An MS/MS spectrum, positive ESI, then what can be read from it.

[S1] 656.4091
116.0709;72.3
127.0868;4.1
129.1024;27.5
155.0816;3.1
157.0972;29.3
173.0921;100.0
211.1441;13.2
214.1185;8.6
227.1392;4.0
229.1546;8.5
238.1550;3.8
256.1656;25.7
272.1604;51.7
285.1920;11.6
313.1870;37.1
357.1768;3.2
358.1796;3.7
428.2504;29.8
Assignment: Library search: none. No confident formula. Small ions: 173.0921 C7H13N2O3+, 157.0972 C7H13N2O2+, 129.1024 C6H13N2O+, 116.0709 C5H10NO2+. Retention time: 84 s.

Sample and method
Instrument: Q Exactive
Extract: PPL SPE, acidified to pH 2
Medium: iron-supplemented medium
Run type: medium control
Title: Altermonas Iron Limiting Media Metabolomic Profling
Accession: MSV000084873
